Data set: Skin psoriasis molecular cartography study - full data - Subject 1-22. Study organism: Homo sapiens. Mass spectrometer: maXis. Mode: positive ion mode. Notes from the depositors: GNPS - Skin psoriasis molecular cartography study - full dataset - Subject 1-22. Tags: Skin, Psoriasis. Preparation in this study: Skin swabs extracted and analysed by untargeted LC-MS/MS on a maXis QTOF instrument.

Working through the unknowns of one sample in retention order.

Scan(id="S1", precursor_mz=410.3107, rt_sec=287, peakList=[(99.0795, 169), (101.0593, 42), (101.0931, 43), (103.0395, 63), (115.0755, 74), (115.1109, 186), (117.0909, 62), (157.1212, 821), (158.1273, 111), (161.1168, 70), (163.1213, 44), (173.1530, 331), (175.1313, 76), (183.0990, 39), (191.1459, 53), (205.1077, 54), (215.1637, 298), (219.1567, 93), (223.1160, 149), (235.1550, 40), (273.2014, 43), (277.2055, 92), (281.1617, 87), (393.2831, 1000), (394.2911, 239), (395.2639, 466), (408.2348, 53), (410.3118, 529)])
C20H44NO7+; most likely C20H40O7 as [M+NH4]+. No structure assigned.
Peak assignments: 99.0795: C6H11O+ | 101.0593: C5H9O2+ | 103.0395: C4H7O3+ | 115.0755: C6H11O2+ | 115.1109: C7H15O+ | 117.0909: C6H13O2+ | 157.1212: C9H17O2+ | 161.1168: C8H17O3+ | 173.1530: C10H21O2+ | 205.1077: C9H17O5+ | 215.1637: C12H23O3+ (loss of C8H21NO4) | 223.1160: C9H19O6+ (loss of C11H25NO) | 235.1550: C11H23O5+ (loss of C9H21NO2) | 393.2831: C20H41O7+ (loss of NH3) | 410.3118: precursor

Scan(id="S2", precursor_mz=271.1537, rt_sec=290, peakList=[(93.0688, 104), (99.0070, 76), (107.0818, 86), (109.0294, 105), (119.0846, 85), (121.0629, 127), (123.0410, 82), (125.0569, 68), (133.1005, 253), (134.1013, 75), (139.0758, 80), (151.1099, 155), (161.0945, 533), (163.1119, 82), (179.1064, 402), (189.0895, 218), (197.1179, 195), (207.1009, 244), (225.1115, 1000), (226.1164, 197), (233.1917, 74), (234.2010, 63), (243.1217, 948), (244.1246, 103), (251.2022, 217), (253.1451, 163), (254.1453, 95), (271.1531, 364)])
C14H23O5+; most likely C14H22O5 as [M+H]+. No structure assigned.
Peak assignments: 93.0688: C7H9+ (loss of C7H14O5) | 99.0070: C4H3O3+ (loss of C10H20O2) | 109.0294: C6H5O2+ (loss of C8H18O3) | 119.0846: C9H11+ (loss of C5H12O5) | 133.1005: C10H13+ (loss of C4H10O5) | 139.0758: C8H11O2+ (loss of C6H12O3) | 163.1119: C11H15O+ (loss of C3H8O4) | 179.1064: C11H15O2+ (loss of C3H8O3) | 189.0895: C12H13O2+ (loss of C2H10O3) | 197.1179: C11H17O3+ (loss of C3H6O2) | 207.1009: C12H15O3+ (loss of C2H8O2) | 225.1115: C12H17O4+ (loss of C2H6O) | 243.1217: C12H19O5+ (loss of C2H4) | 253.1451: C14H21O4+ (loss of H2O) | 271.1531: precursor

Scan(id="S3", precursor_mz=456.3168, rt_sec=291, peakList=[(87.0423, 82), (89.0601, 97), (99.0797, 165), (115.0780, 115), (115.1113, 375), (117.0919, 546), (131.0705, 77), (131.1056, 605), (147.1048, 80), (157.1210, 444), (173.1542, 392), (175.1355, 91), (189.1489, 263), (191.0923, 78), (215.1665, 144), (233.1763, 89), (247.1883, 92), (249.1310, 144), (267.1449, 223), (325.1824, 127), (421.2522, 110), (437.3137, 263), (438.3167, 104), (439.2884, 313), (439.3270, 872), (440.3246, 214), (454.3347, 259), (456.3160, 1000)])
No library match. No confident formula. Losses from the precursor: NH3 to 439.2884. Low-mass fragments fit 117.0919 C6H13O2+, 89.0601 C4H9O2+.
